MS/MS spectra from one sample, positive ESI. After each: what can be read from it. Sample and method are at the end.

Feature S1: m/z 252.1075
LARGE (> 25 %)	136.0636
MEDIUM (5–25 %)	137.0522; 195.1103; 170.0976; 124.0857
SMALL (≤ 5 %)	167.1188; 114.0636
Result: C10H14N5O3+; most likely C10H13N5O3 as [M+H]+. No structure assigned. This scan alone may not settle the call. Estimated probability 0.85. Eluted at 0.4 min.
Ranked candidates for C10H13N5O3 [M+H]+: cordycepin, Nc1ncnc2c1ncn2C1OC(CO)CC1O, p=0.11; 5'-deoxyadenosine, CC1OC(n2cnc3c(N)ncnc32)C(O)C1O, p=0.03; Oxetanocin A, Nc1ncnc2c1ncn2C1OC(CO)C1CO, p=0.03; none of these, p=0.83
Peak assignments: m/z 124.0857 C6H10N3+

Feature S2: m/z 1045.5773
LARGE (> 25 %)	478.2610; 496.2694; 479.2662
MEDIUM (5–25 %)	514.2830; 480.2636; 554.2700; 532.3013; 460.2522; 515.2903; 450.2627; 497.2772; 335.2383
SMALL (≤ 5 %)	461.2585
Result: Ion formula probably C52H89N2O15S2+. This ion alone may not settle the call. Estimated probability 0.59. Eluted at 4.1 min.

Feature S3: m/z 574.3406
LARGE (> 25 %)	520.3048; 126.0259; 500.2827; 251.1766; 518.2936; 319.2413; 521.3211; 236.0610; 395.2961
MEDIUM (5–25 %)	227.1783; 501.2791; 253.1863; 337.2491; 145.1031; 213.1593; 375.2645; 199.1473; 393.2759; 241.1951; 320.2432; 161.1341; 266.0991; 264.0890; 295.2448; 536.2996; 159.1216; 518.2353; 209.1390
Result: [M+H]+ of C29H51NO8S; probably CC(CCC(O)C(C)C(=O)NCCS(=O)(=O)O)C1CCC2C3C(O)CC4CC(O)CCC4(C)C3CC(O)C12C or a near isomer. Class: Steroids and steroid derivatives. Estimated probability 0.74. Eluted at 4.5 min.
Ranked candidates for C29H51NO8S [M+H]+: CC(CCC(O)C(C)C(=O)NCCS(=O)(=O)O)C1CCC2C3C(O)CC4CC(O)CCC4(C)C3CC(O)C12C, p=0.14; none of these, p=0.86
Peak assignments: m/z 393.2759 C27H37O2+; m/z 375.2645 C27H35O+; m/z 295.2448 C19H35S+; m/z 266.0991 C17H16NS+; m/z 264.0890 C10H18NO5S+; m/z 251.1766 C19H23+; m/z 241.1951 C18H25+; m/z 227.1783 C17H23+; m/z 209.1390 C9H21O5+; m/z 199.1473 C15H19+; m/z 161.1341 C9H21S+; m/z 145.1031 C8H17S+

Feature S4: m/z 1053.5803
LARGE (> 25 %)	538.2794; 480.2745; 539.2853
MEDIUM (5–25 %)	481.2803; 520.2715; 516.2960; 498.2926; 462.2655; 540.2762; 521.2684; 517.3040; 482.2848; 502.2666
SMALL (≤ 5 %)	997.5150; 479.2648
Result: The ion is C52H90N2NaO14S2+. Some main peaks are unassigned, so the spectrum may be mixed. Eluted at 4.5 min.

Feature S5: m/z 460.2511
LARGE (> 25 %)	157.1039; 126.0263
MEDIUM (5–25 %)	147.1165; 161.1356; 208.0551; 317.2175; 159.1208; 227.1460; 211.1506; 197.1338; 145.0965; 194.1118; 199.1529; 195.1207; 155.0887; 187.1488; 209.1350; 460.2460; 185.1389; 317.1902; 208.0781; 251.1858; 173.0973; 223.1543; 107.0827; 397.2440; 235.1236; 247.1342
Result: Ion formula probably C26H38NO4S+. Possibly formed in the source. Estimated probability 0.73. Eluted at 4.1 min.
Peak assignments: m/z 460.2460 C26H38NO4S+ (precursor); m/z 227.1460 C13H23OS+; m/z 211.1506 C13H23S+; m/z 209.1350 C13H21S+; m/z 208.0781 C11H14NOS+; m/z 199.1529 C12H23S+; m/z 195.1207 C12H19S+; m/z 187.1488 C14H19+; m/z 173.0973 C12H13O+; m/z 161.1356 C9H21S+; m/z 159.1208 C9H19S+; m/z 157.1039 C9H17S+; m/z 155.0887 C9H15S+; m/z 147.1165 C11H15+

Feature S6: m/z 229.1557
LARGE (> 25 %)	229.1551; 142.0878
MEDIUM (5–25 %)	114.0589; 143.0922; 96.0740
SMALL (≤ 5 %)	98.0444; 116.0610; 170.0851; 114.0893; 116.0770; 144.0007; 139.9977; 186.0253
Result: The ion is C11H21N2O3+. This scan alone may not settle the call. Some main peaks are unassigned, so the spectrum may be mixed. Eluted at 0.4 min.

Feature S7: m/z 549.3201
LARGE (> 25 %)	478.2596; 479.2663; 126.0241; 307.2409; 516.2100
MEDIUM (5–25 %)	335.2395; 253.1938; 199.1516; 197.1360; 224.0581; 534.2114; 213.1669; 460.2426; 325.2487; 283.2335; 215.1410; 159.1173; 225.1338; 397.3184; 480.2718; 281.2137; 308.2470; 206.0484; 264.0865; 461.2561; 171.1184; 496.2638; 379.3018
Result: Ion formula probably C26H49N2O8S+. Class: Steroids and steroid derivatives. Estimated probability 0.72. Eluted at 4.0 min.
Ranked candidates for C26H45NO8S [M+NH4]+: CC(CC(O)C(=O)NCCS(=O)(=O)O)C1CCC2C3C(O)CC4CC(O)CCC4(C)C3CC(O)C12C, p=0.11; CC(CC(O)C(=O)NCCS(=O)(=O)O)C1CC(O)C2C3C(O)CC4CC(O)CCC4(C)C3CCC12C, p=0.03; none of these, p=0.86
Peak assignments: m/z 479.2663 C23H43O8S+; m/z 478.2596 C26H40NO5S+; m/z 461.2561 C23H41O7S+; m/z 325.2487 C18H33N2O3+; m/z 264.0865 C13H14NO5+; m/z 253.1938 C19H25+; m/z 225.1338 C9H21O6+; m/z 224.0581 C7H14NO5S+; m/z 215.1410 C15H19O+; m/z 213.1669 C13H25S+; m/z 206.0484 C7H12NO4S+; m/z 199.1516 C12H23S+; m/z 197.1360 C12H21S+; m/z 171.1184 C10H19S+; m/z 159.1173 C12H15+

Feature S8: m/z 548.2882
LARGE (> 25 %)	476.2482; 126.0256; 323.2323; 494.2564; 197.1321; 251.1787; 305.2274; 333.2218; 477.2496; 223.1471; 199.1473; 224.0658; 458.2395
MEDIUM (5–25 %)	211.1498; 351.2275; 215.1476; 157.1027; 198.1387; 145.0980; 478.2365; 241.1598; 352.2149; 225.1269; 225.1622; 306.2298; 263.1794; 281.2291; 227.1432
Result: Ion formula probably C26H46NO9S+. Class: Steroids and steroid derivatives. Estimated probability 0.80. Eluted at 3.3 min.
Peak assignments: m/z 494.2564 C26H40NO6S+; m/z 476.2482 C26H38NO5S+; m/z 352.2149 C16H34NO5S+; m/z 281.2291 C18H33S+; m/z 263.1794 C20H23+; m/z 251.1787 C19H23+; m/z 227.1432 C16H19O+; m/z 225.1622 C17H21+; m/z 225.1269 C16H17O+; m/z 223.1471 C17H19+; m/z 215.1476 C12H23OS+; m/z 199.1473 C15H19+; m/z 197.1321 C15H17+; m/z 157.1027 C9H17S+

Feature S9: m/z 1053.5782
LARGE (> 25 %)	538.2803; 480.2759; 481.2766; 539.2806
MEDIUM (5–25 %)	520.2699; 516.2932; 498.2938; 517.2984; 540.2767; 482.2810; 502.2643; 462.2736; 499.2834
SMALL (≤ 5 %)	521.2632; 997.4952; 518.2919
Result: The ion is C52H90N2NaO14S2+. Some main peaks are unassigned, so the spectrum may be mixed. Eluted at 4.4 min.

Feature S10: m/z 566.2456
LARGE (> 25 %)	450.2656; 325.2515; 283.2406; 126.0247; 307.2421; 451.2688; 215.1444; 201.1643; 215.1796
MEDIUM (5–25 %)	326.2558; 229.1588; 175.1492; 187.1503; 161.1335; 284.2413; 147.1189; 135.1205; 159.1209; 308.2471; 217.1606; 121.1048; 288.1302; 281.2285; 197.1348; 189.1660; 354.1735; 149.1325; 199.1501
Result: C25H44NO9S2+; most likely C25H43NO9S2 as [M+H]+. No structure assigned. Class: Steroids and steroid derivatives. Estimated probability 0.73. Eluted at 3.6 min.
Peak assignments: m/z 325.2515 C23H33O+; m/z 288.1302 C9H22NO9+; m/z 283.2406 C21H31+; m/z 229.1588 C16H21O+; m/z 217.1606 C12H25OS+; m/z 215.1796 C16H23+; m/z 201.1643 C15H21+; m/z 199.1501 C12H23S+; m/z 197.1348 C12H21S+; m/z 189.1660 C11H25S+; m/z 187.1503 C11H23S+; m/z 175.1492 C13H19+; m/z 161.1335 C12H17+; m/z 159.1209 C9H19S+; m/z 149.1325 C11H17+; m/z 147.1189 C8H19S+

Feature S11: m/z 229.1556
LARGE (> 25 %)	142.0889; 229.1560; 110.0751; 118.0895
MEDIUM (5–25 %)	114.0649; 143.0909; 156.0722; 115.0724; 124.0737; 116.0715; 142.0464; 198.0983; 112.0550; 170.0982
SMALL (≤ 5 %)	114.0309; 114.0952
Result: Ion formula probably C11H21N2O3+. This scan alone may not settle the call. Some main peaks are unassigned, so the spectrum may be mixed. Eluted at 0.3 min.

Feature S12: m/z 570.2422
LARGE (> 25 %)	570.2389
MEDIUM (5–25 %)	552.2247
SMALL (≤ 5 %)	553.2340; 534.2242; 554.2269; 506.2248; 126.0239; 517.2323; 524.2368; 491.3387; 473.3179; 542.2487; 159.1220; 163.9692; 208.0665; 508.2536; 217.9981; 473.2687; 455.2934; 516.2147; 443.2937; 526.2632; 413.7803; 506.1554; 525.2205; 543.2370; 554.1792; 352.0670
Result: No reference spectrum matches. No formula scored well. Precursor loses CO to 542.2487, 2 H2O to 534.2242, CH2O2 to 524.2368, CH2O2 + H2O to 506.2248. Eluted at 4.0 min.

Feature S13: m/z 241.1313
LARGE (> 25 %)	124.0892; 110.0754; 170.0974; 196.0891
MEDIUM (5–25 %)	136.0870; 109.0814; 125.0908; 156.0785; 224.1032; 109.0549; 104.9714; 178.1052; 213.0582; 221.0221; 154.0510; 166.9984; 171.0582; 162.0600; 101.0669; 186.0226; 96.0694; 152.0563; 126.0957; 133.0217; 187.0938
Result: Ion formula probably C10H17N4O3+. This scan alone may not settle the call. Eluted at 0.3 min.

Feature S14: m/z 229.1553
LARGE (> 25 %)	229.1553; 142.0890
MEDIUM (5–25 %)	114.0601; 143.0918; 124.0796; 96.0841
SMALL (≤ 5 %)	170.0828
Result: The ion is C11H21N2O3+. This scan alone may not settle the call. Eluted at 0.4 min.

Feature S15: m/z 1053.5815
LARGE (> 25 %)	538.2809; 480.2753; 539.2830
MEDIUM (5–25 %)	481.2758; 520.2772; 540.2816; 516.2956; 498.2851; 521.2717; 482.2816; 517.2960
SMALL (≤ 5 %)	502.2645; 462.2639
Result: The ion is C52H90N2NaO14S2+. Some main peaks are unassigned, so the spectrum may be mixed. Eluted at 4.5 min.

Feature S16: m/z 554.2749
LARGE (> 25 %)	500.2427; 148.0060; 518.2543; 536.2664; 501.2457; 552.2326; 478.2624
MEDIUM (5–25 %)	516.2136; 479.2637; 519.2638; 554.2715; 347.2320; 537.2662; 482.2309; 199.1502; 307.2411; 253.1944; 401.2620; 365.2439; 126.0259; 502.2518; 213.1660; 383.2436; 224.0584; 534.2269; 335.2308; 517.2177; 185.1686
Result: Tentatively CC(CC(O)C(=O)NCCS(=O)(=O)O)C1CCC2C3C(O)CC4CC(O)CCC4(C)C3CC(O)C12C or a related isomer (C26H45NO8S, [M+Na]+). Class: Steroids and steroid derivatives. Estimated probability 0.50. Eluted at 4.0 min.
Ranked candidates for C26H45NO8S [M+Na]+: CC(CC(O)C(=O)NCCS(=O)(=O)O)C1CCC2C3C(O)CC4CC(O)CCC4(C)C3CC(O)C12C, p=0.39; CC(CC(O)C(=O)NCCS(=O)(=O)O)C1CC(O)C2C3C(O)CC4CC(O)CCC4(C)C3CCC12C, p=0.05; none of these, p=0.56
Peak assignments: m/z 554.2715 C26H45NNaO8S+ (precursor); m/z 536.2664 C26H43NNaO7S+; m/z 401.2620 C23H38NaO4+; m/z 224.0584 C7H14NO5S+; m/z 213.1660 C13H25S+; m/z 199.1502 C12H23S+; m/z 148.0060 C4H6NO3S+

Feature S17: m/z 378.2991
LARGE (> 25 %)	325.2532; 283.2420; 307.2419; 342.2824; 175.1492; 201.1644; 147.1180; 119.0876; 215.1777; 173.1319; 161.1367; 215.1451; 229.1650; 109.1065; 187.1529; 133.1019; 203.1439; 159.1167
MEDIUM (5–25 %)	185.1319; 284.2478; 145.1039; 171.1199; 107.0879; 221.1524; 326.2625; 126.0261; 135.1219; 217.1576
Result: Ion formula probably C23H40NO3+. Estimated probability 0.79. Eluted at 4.5 min.
Peak assignments: m/z 325.2532 C23H33O+; m/z 307.2419 C23H31+; m/z 283.2420 C21H31+; m/z 221.1524 C14H21O2+; m/z 217.1576 C15H21O+; m/z 215.1777 C16H23+; m/z 203.1439 C14H19O+; m/z 201.1644 C15H21+; m/z 185.1319 C14H17+; m/z 175.1492 C13H19+; m/z 173.1319 C13H17+; m/z 159.1167 C12H15+; m/z 147.1180 C11H15+; m/z 133.1019 C10H13+

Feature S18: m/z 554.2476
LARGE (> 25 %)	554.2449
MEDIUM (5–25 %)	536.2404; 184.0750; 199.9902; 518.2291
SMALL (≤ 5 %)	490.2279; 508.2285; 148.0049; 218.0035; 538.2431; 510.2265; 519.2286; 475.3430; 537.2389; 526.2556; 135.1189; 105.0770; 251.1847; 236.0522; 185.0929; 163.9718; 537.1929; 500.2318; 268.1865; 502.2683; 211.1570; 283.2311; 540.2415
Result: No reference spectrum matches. No formula scored well. Precursor loses H2O to 536.2404, CO to 526.2556, 2 H2O to 518.2291, CH2O2 + H2O to 490.2279. Eluted at 4.5 min.

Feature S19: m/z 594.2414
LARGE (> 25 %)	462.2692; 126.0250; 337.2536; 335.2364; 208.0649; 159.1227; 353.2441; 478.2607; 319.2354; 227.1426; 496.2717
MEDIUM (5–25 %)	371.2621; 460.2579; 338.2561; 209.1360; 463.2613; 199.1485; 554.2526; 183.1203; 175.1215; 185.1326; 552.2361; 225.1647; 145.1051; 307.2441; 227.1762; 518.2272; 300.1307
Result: Ion formula probably C26H44NO10S2+. Estimated probability 0.64. Eluted at 3.6 min.
Ranked candidates for C26H43NO10S2 [M+H]+: CC(CCC(=O)NCCS(=O)(=O)O)C1CCC2C3C(O)C=C4CC(OS(=O)(=O)O)CCC4(C)C3CC(O)C12C, p=0.30; none of these, p=0.70
Peak assignments: m/z 518.2272 C24H40NO7S2+; m/z 496.2717 C26H42NO6S+; m/z 371.2621 C21H39O3S+; m/z 353.2441 C24H33O2+; m/z 335.2364 C24H31O+; m/z 227.1426 C16H19O+; m/z 209.1360 C13H21S+; m/z 208.0649 C7H14NO4S+; m/z 199.1485 C15H19+; m/z 185.1326 C14H17+; m/z 183.1203 C11H19S+; m/z 145.1051 C8H17S+

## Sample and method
Source given for the study: animalia
Instrument: maXis
Preparation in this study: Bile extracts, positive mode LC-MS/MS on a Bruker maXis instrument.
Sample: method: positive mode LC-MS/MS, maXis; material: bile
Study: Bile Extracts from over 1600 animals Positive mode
